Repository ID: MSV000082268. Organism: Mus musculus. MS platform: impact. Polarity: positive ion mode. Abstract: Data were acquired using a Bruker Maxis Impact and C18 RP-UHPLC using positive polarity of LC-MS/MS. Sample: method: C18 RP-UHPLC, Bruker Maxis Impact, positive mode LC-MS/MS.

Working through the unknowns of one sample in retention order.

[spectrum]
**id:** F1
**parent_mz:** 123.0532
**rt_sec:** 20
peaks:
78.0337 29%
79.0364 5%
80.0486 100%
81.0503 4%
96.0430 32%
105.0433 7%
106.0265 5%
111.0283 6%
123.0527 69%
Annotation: Precursor loses HCN to 96.0430. No formula scored well. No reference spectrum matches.

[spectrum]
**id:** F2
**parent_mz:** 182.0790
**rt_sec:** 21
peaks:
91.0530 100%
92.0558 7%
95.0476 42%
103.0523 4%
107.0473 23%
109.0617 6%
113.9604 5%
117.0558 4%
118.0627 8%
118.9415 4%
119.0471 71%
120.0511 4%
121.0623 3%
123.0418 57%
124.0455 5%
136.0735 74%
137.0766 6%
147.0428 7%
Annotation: Precursor loses CH2O2 to 136.0735, C2H5NO2 to 107.0473. Tentative formulas, best first: C7H13NNaO3+ (79% of fragment height). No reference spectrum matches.

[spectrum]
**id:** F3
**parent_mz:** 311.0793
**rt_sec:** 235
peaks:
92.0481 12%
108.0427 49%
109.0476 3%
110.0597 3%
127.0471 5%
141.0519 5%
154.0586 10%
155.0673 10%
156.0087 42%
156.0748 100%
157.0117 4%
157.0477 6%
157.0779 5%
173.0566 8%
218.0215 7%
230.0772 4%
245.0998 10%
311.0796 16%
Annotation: Likely Sulfadimethoxine, COc1cc(NS(=O)(=O)c2ccc(N)cc2)nc(OC)n1 (C12H14N4O4S, [M+H]+). Much of the strong signal is not assigned to this ion.

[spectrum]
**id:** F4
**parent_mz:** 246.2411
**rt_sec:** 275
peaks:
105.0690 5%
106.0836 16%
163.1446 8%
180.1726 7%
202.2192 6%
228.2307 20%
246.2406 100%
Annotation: The ion is C14H32NO2+. This scan alone may not settle the call.

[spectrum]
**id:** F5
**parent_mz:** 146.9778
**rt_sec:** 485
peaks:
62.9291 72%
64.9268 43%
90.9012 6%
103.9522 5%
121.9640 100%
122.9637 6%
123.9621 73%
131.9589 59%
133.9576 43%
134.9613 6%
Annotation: Reads as inorganic or metal-containing ion. (p = 0.80)

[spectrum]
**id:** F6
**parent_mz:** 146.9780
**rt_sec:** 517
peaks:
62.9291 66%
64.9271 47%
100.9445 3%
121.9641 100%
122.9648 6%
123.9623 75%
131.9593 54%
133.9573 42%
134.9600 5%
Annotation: Reads as inorganic or metal-containing ion. (p = 0.80)

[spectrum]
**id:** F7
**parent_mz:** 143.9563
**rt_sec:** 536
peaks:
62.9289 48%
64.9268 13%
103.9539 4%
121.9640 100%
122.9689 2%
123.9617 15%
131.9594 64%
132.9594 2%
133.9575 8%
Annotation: Reads as inorganic or metal-containing ion. (p = 0.80)

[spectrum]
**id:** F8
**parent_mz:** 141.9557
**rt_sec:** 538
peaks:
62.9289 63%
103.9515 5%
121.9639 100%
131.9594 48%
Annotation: Reads as inorganic or metal-containing ion. (p = 0.80)

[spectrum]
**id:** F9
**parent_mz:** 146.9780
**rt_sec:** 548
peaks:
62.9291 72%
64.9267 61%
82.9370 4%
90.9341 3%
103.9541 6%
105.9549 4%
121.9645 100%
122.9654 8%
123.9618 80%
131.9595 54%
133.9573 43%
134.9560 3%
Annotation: Reads as inorganic or metal-containing ion. (p = 0.80)

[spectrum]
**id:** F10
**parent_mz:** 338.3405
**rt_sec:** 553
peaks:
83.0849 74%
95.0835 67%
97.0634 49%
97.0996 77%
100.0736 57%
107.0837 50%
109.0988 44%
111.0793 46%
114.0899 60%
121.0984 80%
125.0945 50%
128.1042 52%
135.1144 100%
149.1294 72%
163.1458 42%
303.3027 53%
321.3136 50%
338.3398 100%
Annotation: The ion is C22H44NO+. This scan alone may not settle the call. Much of the strong signal is not assigned to this ion.

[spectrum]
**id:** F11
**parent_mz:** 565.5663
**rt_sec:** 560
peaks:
281.2943 15% (C18H37N2+)
282.2783 75% (C18H36NO+)
283.2817 26%
284.2915 4%
299.3019 20%
300.3065 6%
309.3260 16% (C20H41N2+)
310.3089 100% (C20H40NO+)
311.3114 20%
312.3179 3%
327.3346 25% (C20H43N2O+)
328.3364 9%
563.3875 3%
565.5634 9% (C36H73N2O2+ precursor)
Annotation: [M+H]+ of C36H72N2O2; probably N-[2-(hexadecanoylamino)ethyl]octadecanamide, CCCCCCCCCCCCCCCCCC(=O)NCCNC(=O)CCCCCCCCCCCCCCC or a near isomer. (p = 0.73).
Structure candidates for C36H72N2O2 [M+H]+, most likely first: N-[2-(hexadecanoylamino)ethyl]octadecanamide, CCCCCCCCCCCCCCCCCC(=O)NCCNC(=O)CCCCCCCCCCCCCCC, p=0.73; not listed, p=0.27

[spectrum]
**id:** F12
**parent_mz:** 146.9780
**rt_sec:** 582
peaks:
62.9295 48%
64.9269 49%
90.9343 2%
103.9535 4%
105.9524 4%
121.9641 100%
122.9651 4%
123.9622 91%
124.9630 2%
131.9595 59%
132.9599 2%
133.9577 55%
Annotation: Reads as inorganic or metal-containing ion. (p = 0.80)

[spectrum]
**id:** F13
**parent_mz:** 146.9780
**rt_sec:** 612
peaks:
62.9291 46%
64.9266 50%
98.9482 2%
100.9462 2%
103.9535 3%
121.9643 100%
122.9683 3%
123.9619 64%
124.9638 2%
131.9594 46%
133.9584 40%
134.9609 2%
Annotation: Reads as inorganic or metal-containing ion. (p = 0.80)

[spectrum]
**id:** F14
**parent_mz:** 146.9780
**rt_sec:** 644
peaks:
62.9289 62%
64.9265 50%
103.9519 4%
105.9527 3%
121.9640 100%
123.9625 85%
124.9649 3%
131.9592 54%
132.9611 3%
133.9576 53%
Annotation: Reads as inorganic or metal-containing ion. (p = 0.80)

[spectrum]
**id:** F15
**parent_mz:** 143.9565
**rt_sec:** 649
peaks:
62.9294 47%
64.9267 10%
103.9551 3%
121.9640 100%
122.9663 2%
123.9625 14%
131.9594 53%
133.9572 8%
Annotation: Reads as inorganic or metal-containing ion. (p = 0.80)

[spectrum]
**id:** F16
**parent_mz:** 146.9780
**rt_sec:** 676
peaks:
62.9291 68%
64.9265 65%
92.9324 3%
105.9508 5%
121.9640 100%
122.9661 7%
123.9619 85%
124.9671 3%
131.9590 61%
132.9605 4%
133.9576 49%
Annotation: Reads as inorganic or metal-containing ion. (p = 0.80)

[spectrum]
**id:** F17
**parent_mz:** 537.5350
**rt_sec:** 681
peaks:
281.2946 14% (C18H37N2+)
282.2772 100% (C18H36NO+)
283.2801 23%
284.2830 2%
299.3040 20% (C18H39N2O+)
300.3082 5%
537.5303 3% (C34H69N2O2+ precursor)
Annotation: Tentatively N-[2-(hexadecanoylamino)ethyl]hexadecanamide, CCCCCCCCCCCCCCCC(=O)NCCNC(=O)CCCCCCCCCCCCCCC or a related isomer (C34H68N2O2, [M+H]+). (p = 0.68).
Structure candidates for C34H68N2O2 [M+H]+, most likely first: N-[2-(hexadecanoylamino)ethyl]hexadecanamide, CCCCCCCCCCCCCCCC(=O)NCCNC(=O)CCCCCCCCCCCCCCC, p=0.68; not listed, p=0.32

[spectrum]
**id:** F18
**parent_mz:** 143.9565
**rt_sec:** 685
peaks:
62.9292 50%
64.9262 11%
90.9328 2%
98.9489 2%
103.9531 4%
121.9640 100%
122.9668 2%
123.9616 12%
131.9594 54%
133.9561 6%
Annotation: Reads as inorganic or metal-containing ion. (p = 0.80)

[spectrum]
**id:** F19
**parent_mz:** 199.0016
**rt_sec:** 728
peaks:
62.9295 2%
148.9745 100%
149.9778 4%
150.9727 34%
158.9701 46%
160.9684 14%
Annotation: Reads as inorganic or metal-containing ion. (p = 0.80)

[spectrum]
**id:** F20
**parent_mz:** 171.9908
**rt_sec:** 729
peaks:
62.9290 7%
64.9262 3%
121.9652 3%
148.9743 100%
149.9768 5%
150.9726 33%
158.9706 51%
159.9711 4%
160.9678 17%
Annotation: Reads as inorganic or metal-containing ion. (p = 0.80)

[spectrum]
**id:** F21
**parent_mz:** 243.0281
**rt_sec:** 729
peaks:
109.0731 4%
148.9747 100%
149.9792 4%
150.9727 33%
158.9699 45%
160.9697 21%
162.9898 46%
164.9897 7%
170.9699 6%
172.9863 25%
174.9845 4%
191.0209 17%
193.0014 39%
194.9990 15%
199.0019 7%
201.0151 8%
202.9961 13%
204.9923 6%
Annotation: Tentative formulas, best first: C8H8ClN4O3+ (60% of fragment height). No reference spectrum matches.

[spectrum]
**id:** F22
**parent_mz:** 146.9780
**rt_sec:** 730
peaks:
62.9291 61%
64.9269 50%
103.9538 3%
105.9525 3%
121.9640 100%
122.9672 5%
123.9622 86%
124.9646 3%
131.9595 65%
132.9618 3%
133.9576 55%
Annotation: Reads as inorganic or metal-containing ion. (p = 0.80)

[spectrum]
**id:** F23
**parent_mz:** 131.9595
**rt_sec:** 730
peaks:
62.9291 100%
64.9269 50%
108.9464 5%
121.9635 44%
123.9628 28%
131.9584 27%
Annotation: Reads as inorganic or metal-containing ion. (p = 0.80)

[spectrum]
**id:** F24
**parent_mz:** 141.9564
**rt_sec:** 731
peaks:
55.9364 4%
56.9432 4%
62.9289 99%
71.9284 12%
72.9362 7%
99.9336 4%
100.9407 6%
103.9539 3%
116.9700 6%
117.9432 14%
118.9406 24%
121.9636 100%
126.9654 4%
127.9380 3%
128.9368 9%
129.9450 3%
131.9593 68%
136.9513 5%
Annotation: Reads as inorganic or metal-containing ion. (p = 0.80)

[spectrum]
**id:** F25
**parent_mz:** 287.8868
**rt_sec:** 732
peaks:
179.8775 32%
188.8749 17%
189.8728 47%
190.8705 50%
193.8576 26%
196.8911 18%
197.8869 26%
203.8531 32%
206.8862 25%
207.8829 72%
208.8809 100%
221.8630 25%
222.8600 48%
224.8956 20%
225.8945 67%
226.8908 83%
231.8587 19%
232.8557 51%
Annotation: Ion formula probably C5H4BrN3NaOS2+.

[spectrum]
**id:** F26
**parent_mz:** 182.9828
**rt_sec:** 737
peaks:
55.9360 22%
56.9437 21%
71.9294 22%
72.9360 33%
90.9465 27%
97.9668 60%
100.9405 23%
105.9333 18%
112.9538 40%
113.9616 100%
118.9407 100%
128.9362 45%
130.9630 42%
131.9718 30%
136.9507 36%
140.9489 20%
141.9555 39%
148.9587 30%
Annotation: Reads as inorganic or metal-containing ion. (p = 0.80)

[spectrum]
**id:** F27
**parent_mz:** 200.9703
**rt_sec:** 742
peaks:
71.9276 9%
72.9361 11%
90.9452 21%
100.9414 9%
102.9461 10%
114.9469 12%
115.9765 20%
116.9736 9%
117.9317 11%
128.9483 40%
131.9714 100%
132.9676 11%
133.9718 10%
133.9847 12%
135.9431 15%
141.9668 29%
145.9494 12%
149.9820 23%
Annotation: Reads as inorganic or metal-containing ion. (p = 0.80)
